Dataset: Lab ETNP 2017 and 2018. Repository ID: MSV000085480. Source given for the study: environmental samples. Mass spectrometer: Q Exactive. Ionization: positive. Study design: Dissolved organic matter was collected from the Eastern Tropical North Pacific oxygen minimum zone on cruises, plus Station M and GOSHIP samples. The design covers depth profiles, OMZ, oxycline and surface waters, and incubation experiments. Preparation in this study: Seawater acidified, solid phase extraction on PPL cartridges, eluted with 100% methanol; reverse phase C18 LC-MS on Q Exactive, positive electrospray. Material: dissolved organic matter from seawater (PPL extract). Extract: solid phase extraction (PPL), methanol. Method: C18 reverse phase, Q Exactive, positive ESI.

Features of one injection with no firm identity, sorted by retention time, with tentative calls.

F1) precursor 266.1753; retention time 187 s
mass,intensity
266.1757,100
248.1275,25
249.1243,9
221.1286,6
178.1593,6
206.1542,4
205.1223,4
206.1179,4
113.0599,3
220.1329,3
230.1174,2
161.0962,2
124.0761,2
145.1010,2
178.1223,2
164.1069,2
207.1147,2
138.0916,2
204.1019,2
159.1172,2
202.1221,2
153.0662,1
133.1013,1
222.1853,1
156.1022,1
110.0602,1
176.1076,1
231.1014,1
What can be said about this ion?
Ion C15H24NO3+, likely [M+H]+ of C15H23NO3; structure open.

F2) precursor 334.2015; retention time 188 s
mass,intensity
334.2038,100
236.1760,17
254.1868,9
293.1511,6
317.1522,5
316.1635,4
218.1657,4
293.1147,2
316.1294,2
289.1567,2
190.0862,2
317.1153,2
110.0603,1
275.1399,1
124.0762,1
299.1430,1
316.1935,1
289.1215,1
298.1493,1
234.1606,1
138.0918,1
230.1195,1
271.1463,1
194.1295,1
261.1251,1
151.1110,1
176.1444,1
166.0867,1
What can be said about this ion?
Small ions: 138.0918 C8H12NO+, 124.0762 C7H10NO+, 110.0603 C6H8NO+. No confident formula. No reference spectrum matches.

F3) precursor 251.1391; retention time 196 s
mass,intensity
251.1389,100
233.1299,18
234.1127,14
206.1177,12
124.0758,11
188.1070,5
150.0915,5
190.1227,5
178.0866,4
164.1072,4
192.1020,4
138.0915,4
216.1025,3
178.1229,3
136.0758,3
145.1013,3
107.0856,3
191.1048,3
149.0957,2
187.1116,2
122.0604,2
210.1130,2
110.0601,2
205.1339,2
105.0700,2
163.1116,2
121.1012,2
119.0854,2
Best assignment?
Ion C13H19N2O3+, likely [M+H]+ of C13H18N2O3; structure open. Estimated probability 0.73.
Assigned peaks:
251.1389: C13H19N2O3+ (precursor)
234.1127: C13H16NO3+ (loss of NH3)
216.1025: C13H14NO2+ (loss of H2O + NH3)
210.1130: C11H16NO3+ (loss of C2H3N)
206.1177: C12H16NO2+ (loss of CH3NO)
205.1339: C12H17N2O+ (loss of CH2O2)
192.1020: C11H14NO2+ (loss of C2H5NO)
190.1227: C12H16NO+ (loss of CH3NO2)
188.1070: C12H14NO+ (loss of CH5NO2)
178.1229: C11H16NO+ (loss of C2H3NO2)
178.0866: C10H12NO2+ (loss of C3H7NO)
164.1072: C10H14NO+ (loss of C3H5NO2)
163.1116: C11H15O+ (loss of C2H4N2O2)
150.0915: C9H12NO+
149.0957: C10H13O+
145.1013: C11H13+
138.0915: C8H12NO+
136.0758: C8H10NO+
124.0758: C7H10NO+
122.0604: C7H8NO+
121.1012: C9H13+
119.0854: C9H11+
110.0601: C6H8NO+
107.0856: C8H11+
105.0700: C8H9+

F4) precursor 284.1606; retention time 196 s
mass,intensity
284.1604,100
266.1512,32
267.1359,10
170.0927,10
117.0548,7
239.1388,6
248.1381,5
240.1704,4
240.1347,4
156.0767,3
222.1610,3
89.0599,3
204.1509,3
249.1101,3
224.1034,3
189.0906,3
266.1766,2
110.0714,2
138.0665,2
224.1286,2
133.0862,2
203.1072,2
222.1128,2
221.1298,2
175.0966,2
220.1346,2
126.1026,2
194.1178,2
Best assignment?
Ion formula probably C13H22N3O4+. This ion alone may not settle the call.

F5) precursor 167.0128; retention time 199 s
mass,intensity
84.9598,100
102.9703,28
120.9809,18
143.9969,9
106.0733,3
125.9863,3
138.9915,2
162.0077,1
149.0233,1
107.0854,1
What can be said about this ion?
Likely inorganic or metal-containing ion. Estimated probability 0.80.

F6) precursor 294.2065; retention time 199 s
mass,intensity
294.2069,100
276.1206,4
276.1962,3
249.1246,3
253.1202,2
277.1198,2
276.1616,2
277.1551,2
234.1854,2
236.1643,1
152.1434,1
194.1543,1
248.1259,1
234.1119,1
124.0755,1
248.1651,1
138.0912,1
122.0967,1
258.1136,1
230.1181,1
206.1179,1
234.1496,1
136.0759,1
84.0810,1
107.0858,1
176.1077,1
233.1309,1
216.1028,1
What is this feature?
Ion formula C17H28NO3+; adduct and structure open.

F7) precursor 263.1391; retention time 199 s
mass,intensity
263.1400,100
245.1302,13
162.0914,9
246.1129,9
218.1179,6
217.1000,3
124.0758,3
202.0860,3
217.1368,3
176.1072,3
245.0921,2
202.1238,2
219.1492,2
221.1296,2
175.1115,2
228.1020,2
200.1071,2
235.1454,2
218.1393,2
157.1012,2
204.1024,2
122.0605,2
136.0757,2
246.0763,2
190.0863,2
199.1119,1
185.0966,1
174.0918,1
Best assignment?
Ion formula C14H19N2O3+; adduct and structure open. Estimated probability 1.00.
Assigned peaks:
263.1400: C14H19N2O3+ (precursor)
246.1129: C14H16NO3+ (loss of NH3)
228.1020: C14H14NO2+ (loss of H2O + NH3)
221.1296: C12H17N2O2+ (loss of C2H2O)
219.1492: C13H19N2O+ (loss of CO2)
218.1179: C13H16NO2+ (loss of CH3NO)
204.1024: C12H14NO2+ (loss of C2H5NO)
202.0860: C12H12NO2+ (loss of C2H7NO)
200.1071: C13H14NO+ (loss of CH5NO2)
190.0863: C11H12NO2+ (loss of C3H7NO)
185.0966: C13H13O+ (loss of CH6N2O2)
176.1072: C11H14NO+ (loss of C3H5NO2)
175.1115: C12H15O+ (loss of C2H4N2O2)
174.0918: C11H12NO+ (loss of C3H7NO2)
162.0914: C10H12NO+
157.1012: C12H13+
136.0757: C8H10NO+
124.0758: C7H10NO+
122.0605: C7H8NO+

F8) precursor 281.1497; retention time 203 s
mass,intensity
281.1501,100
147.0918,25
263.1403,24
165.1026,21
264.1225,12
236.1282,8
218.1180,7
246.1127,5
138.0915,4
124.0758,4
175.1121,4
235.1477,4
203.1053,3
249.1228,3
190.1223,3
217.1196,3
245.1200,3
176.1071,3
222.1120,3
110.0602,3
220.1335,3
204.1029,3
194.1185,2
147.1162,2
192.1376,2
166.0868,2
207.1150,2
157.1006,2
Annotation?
Ion formula probably C14H21N2O4+. Estimated probability 0.88.
Assigned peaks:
281.1501: C14H21N2O4+ (precursor)
264.1225: C14H18NO4+ (loss of NH3)
249.1228: C13H17N2O3+ (loss of CH4O)
246.1127: C14H16NO3+ (loss of H2O + NH3)
236.1282: C13H18NO3+ (loss of CH3NO)
222.1120: C12H16NO3+ (loss of C2H5NO)
220.1335: C13H18NO2+ (loss of CH3NO2)
218.1180: C13H16NO2+ (loss of CH5NO2)
204.1029: C12H14NO2+ (loss of C2H7NO2)
194.1185: C11H16NO2+ (loss of C3H5NO2)
192.1376: C12H18NO+ (loss of C2H3NO3)
190.1223: C12H16NO+ (loss of C2H5NO3)
176.1071: C11H14NO+
175.1121: C12H15O+
166.0868: C9H12NO2+
165.1026: C9H13N2O+
157.1006: C12H13+
147.1162: C11H15+
147.0918: C9H11N2+
138.0915: C8H12NO+
124.0758: C7H10NO+
110.0602: C6H8NO+

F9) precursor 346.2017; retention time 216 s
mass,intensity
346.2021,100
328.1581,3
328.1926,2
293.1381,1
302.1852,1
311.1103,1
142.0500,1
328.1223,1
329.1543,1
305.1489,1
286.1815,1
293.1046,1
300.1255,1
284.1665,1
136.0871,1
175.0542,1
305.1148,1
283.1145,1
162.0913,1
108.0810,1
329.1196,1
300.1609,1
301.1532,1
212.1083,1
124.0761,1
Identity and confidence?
Ion formula probably C20H28NO4+. A better scan would help confirm this.

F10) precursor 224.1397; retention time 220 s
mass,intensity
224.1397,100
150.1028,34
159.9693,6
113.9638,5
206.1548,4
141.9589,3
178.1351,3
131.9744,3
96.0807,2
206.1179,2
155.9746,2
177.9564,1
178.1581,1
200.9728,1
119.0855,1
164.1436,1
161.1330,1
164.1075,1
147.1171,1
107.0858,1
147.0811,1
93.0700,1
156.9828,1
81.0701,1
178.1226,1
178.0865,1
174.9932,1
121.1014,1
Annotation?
Small ions: 150.1028 C8H12N3+, 96.0807 C6H10N+. Formula candidates: C11H18N3O2+, score 0.15. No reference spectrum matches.

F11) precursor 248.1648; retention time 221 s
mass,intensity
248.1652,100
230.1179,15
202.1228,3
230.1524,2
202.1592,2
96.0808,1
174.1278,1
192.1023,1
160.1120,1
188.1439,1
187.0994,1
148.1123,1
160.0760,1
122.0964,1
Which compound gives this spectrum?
Ion C15H22NO2+, likely [M+H]+ of C15H21NO2; structure open.

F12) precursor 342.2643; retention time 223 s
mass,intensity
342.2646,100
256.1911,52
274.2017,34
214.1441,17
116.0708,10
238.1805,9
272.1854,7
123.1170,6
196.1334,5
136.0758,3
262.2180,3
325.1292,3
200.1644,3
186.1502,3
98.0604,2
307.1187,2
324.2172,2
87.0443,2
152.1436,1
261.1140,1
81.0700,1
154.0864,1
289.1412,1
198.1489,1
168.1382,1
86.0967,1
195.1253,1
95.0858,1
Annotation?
Ion formula probably C19H36NO4+. Estimated probability 0.82.
Assigned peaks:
342.2646: C19H36NO4+ (precursor)
274.2017: C14H28NO4+ (loss of C5H8)
272.1854: C14H26NO4+ (loss of C5H10)
256.1911: C14H26NO3+ (loss of C5H10O)
238.1805: C14H24NO2+
214.1441: C11H20NO3+
200.1644: C11H22NO2+
196.1334: C11H18NO2+
136.0758: C8H10NO+
123.1170: C9H15+
116.0708: C5H10NO2+
98.0604: C5H8NO+

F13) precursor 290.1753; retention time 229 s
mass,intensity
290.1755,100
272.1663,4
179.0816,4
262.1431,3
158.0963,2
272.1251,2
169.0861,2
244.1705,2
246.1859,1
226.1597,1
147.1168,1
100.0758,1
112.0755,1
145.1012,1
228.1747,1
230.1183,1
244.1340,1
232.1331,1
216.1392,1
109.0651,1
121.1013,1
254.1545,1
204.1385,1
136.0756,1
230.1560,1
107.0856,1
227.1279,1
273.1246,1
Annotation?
Ion formula probably C17H24NO3+. Estimated probability 0.79.
Assigned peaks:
290.1755: C17H24NO3+ (precursor)
262.1431: C15H20NO3+ (loss of C2H4)
254.1545: C17H20NO+ (loss of 2 H2O)
246.1859: C16H24NO+ (loss of CO2)
244.1705: C16H22NO+ (loss of CH2O2)
244.1340: C15H18NO2+ (loss of C2H6O)
232.1331: C14H18NO2+ (loss of C3H6O)
230.1183: C14H16NO2+ (loss of C3H8O)
228.1747: C16H22N+ (loss of CH2O3)
226.1597: C16H20N+ (loss of CH2O2 + H2O)
216.1392: C14H18NO+ (loss of C3H6O2)
204.1385: C13H18NO+ (loss of C4H6O2)
169.0861: C9H13O3+
158.0963: C11H12N+
147.1168: C11H15+
145.1012: C11H13+
136.0756: C8H10NO+
121.1013: C9H13+
112.0755: C6H10NO+
109.0651: C7H9O+
107.0856: C8H11+
100.0758: C5H10NO+

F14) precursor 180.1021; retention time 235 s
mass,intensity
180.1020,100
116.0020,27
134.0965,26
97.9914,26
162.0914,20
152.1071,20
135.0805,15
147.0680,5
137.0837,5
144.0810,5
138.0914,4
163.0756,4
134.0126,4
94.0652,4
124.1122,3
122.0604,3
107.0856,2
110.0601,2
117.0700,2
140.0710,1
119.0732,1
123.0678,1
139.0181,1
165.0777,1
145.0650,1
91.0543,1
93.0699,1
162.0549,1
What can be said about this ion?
Ion formula C10H14NO2+; adduct and structure open. A better scan would help confirm this. Estimated probability 0.97.
Assigned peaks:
180.1020: C10H14NO2+ (precursor)
163.0756: C10H11O2+ (loss of NH3)
162.0914: C10H12NO+ (loss of H2O)
152.1071: C9H14NO+ (loss of CO)
147.0680: C9H9NO+•
144.0810: C10H10N+ (loss of 2 H2O)
140.0710: C7H10NO2+ (loss of C3H4)
138.0914: C8H12NO+ (loss of C2H2O)
137.0837: C8H11NO+•
135.0805: C9H11O+ (loss of CH3NO)
134.0965: C9H12N+ (loss of CH2O2)
124.1122: C8H14N+ (loss of C2O2)
122.0604: C7H8NO+ (loss of C3H6O)
117.0700: C9H9+ (loss of CH5NO2)
110.0601: C6H8NO+ (loss of C4H6O)
107.0856: C8H11+ (loss of C2H3NO2)
94.0652: C6H8N+ (loss of C4H6O2)

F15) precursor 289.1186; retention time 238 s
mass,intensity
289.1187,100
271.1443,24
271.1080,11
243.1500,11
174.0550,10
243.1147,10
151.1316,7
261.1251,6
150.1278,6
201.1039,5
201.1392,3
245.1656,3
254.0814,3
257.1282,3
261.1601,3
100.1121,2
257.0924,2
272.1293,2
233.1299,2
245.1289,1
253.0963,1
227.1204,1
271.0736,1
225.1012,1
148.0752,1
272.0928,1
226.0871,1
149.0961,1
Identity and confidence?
Ion formula probably C15H17N2O4+. A better scan would help confirm this.
